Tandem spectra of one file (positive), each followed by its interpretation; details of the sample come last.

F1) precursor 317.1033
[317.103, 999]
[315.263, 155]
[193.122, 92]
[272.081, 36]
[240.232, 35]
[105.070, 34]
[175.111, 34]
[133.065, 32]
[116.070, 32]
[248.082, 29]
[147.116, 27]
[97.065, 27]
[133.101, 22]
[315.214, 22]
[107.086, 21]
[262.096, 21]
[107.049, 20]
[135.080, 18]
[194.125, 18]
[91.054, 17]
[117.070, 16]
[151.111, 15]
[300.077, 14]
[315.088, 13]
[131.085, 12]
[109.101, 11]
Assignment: Neutral losses: CH3NO to 272.081. Low-mass fragments fit 147.116 C11H15+, 133.101 C10H13+, 117.070 C9H9+, 116.070 C5H10NO2+, 107.086 C8H11+, 107.049 C7H7O+, 105.070 C8H9+, 91.054 C7H7+. Eluted at 334 s.

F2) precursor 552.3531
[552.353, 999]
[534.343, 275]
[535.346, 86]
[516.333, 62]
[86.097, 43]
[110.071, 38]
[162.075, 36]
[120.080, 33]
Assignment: Neutral losses: H2O to 534.343, 2 H2O to 516.333. Fragments: 534.343 C30H48NO7+, 516.333 C30H46NO6+, 162.075 C6H12NO4+, 120.080 C8H10N+, 86.097 C5H12N+. Tentative composition C30H50NO8+. Eluted at 370 s.
Structure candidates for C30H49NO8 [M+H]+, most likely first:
  CC(CCC(=O)O)C1CCC2C3C(O)CC4CC(NC(CCCC(=O)O)C(=O)O)CCC4(C)C3CC(O)C12C 0.25
  other 0.75

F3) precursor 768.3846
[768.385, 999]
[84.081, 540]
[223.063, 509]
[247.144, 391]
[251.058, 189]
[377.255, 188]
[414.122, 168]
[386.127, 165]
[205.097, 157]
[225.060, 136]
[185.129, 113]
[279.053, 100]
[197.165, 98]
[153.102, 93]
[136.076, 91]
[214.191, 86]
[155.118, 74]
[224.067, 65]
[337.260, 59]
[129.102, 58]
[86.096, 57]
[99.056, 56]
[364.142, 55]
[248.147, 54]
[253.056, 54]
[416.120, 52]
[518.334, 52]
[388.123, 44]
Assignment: Low-mass fragments fit 155.118 C8H15N2O+, 153.102 C8H13N2O+, 136.076 C8H10NO+, 129.102 C6H13N2O+, 99.056 C4H7N2O+, 86.096 C5H12N+, 84.081 C5H10N+. Possible markers: 136.076 (tyrosine immonium), 84.081 (lysine or pipecolate immonium). Eluted at 364 s.

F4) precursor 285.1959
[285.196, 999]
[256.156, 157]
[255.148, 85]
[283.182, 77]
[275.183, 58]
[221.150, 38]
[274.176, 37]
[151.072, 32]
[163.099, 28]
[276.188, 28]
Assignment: Tentative composition C18H25N2O+. A better scan would help confirm this. Eluted at 336 s.

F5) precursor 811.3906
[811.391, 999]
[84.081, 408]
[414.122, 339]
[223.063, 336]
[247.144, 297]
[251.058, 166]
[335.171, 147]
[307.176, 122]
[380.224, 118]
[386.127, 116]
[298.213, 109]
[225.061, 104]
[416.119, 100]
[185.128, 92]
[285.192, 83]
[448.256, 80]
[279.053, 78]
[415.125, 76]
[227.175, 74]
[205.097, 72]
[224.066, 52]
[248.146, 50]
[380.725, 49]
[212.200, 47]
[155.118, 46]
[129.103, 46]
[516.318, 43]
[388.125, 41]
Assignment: Low-mass fragments fit 155.118 C8H15N2O+, 129.103 C6H13N2O+, 84.081 C5H10N+. Possible markers: 84.081 (lysine or pipecolate immonium). Eluted at 385 s.

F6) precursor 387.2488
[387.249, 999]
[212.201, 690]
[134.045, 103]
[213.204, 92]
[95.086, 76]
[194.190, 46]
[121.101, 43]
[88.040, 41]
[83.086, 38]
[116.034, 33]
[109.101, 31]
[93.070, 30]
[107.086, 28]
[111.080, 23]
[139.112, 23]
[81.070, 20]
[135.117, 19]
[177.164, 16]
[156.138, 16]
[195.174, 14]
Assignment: Low-mass fragments fit 121.101 C9H13+, 95.086 C7H11+, 88.040 C3H6NO2+, 83.086 C6H11+. Tentative formulas, best first: C19H35N2O6+ 0.38. Eluted at 367 s.

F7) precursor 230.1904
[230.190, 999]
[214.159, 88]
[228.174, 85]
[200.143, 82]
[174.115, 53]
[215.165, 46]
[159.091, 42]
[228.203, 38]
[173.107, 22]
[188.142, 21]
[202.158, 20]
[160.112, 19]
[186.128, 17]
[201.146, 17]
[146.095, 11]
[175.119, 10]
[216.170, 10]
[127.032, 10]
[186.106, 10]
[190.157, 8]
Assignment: Neutral losses: C2H4 to 202.158, C3H6 to 188.142. Peaks explained: 214.159 C15H20N+, 202.158 C14H20N+, 200.143 C14H18N+, 188.142 C13H18N+, 186.128 C13H16N+, 160.112 C11H14N+. Likely formula C16H23N ([M+H]+, ion C16H24N+). Eluted at 359 s.

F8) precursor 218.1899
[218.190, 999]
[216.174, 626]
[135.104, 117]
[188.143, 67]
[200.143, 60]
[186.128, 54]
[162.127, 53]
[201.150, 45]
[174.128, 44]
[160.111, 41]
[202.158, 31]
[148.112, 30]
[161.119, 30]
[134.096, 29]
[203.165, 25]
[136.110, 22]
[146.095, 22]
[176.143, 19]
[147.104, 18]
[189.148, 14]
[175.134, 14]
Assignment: Fragments: 188.143 C13H18N+, 174.128 C12H16N+, 162.127 C11H16N+, 160.111 C11H14N+. Likely formula C15H23N ([M+H]+, ion C15H24N+). Eluted at 324 s.

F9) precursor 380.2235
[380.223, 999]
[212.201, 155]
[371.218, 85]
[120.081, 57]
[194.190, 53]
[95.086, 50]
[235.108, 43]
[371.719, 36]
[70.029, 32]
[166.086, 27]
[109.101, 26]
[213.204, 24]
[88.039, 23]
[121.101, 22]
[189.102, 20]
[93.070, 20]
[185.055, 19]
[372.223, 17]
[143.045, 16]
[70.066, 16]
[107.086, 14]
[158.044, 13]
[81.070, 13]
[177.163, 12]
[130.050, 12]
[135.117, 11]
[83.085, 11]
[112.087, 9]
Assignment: Low-mass fragments fit 121.101 C9H13+, 120.081 C8H10N+, 109.101 C8H13+, 95.086 C7H11+, 93.070 C7H9+, 88.039 C3H6NO2+, 70.066 C4H8N+, 70.029 C3H4NO+. Possible markers: 120.081 (phenylalanine immonium). Eluted at 382 s.

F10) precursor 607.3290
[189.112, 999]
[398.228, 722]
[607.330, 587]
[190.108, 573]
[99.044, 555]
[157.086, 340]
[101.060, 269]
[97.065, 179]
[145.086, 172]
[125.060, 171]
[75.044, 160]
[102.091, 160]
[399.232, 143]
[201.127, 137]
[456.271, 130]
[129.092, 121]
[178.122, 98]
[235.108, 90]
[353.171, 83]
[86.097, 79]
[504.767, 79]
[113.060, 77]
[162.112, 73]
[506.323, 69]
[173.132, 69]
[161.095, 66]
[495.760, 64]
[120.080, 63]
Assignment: Low-mass fragments fit 157.086 C8H13O3+, 145.086 C7H13O3+, 125.060 C7H9O2+, 102.091 C5H12NO+, 101.060 C5H9O2+, 97.065 C6H9O+, 86.097 C5H12N+, 75.044 C3H7O2+. Eluted at 368 s.

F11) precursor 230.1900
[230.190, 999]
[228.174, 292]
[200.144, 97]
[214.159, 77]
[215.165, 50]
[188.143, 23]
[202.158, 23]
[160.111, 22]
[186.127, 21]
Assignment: Main product ions: 214.159 C15H20N+, 200.144 C14H18N+. Composition C16H24N+; not identified further. Eluted at 331 s.

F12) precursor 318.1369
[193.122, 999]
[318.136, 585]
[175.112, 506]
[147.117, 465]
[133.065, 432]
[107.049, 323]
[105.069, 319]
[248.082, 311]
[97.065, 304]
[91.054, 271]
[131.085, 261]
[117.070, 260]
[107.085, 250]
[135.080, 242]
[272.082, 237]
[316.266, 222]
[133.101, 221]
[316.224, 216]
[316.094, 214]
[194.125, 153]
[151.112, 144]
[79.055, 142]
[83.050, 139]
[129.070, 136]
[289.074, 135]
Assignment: Peaks explained: 193.122 C12H17O2+, 175.112 C12H15O+, 147.117 C11H15+. Tentative composition C14H24NO5S+. Eluted at 327 s.

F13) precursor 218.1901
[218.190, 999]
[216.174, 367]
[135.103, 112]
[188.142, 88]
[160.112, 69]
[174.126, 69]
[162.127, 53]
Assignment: Neutral losses: C4H8 to 162.127. Assigned ions: 188.142 C13H18N+, 160.112 C11H14N+. Likely formula C15H23N ([M+H]+, ion C15H24N+). Eluted at 353 s.

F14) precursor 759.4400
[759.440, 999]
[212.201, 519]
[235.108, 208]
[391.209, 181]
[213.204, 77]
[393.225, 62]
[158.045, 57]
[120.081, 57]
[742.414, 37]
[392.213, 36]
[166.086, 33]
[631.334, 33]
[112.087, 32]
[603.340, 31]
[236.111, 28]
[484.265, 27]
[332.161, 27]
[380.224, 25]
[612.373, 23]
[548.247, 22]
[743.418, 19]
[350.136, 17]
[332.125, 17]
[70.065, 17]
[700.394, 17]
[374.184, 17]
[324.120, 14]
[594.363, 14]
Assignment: Low-mass fragments fit 120.081 C8H10N+. Tentative formulas, best first: C41H63N2O11+ 0.10. Eluted at 387 s.

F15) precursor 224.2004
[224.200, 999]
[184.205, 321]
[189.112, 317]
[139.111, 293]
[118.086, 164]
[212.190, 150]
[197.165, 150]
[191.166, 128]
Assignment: Tentative composition C14H26NO+. Eluted at 373 s.

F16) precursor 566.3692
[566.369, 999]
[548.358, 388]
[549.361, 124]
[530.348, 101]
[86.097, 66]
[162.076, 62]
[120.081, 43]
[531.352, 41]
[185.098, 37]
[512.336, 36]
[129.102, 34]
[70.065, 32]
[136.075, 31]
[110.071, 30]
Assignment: Neutral losses: H2O to 548.358, 2 H2O to 530.348. Fragment formulas: 548.358 C31H50NO7+, 530.348 C31H48NO6+, 512.336 C31H46NO5+, 162.076 C6H12NO4+, 120.081 C8H10N+, 86.097 C5H12N+. Tentative composition C31H52NO8+. Eluted at 360 s.

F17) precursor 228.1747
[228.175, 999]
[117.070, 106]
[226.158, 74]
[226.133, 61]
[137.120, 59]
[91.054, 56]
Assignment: Fragment formulas: 117.070 C9H9+, 91.054 C7H7+. Likely formula C16H21N ([M+H]+, ion C16H22N+). Eluted at 305 s.

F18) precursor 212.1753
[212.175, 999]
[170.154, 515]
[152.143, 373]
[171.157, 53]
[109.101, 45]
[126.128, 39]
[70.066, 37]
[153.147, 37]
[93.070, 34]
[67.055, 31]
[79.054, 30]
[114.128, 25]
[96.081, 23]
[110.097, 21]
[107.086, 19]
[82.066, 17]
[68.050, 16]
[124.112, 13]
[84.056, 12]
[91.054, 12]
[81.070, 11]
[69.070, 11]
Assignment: Assigned ions: 170.154 C10H20NO+, 152.143 C10H18N+, 109.101 C8H13+. Likely formula C11H21N3O ([M+H]+, ion C11H22N3O+). Eluted at 348 s.

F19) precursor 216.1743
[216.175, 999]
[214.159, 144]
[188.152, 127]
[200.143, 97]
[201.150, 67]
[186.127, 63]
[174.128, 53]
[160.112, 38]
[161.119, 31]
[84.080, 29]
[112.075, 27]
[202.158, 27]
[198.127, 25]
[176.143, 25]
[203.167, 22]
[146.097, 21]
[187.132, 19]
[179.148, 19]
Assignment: Neutral losses: C3H6 to 174.128, C4H8 to 160.112. Peaks explained: 200.143 C14H18N+, 186.127 C13H16N+, 174.128 C12H16N+, 160.112 C11H14N+. Likely formula C15H21N ([M+H]+, ion C15H22N+). Eluted at 303 s.

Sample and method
Source: Discodermia (sponge)
Preparation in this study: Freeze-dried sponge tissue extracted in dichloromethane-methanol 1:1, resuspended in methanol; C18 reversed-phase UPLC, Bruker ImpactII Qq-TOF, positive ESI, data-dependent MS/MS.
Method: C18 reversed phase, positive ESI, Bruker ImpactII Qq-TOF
Setting: Solomon Islands
Material: frozen sponge tissue
Extract: dichloromethane-methanol (1:1)
Project: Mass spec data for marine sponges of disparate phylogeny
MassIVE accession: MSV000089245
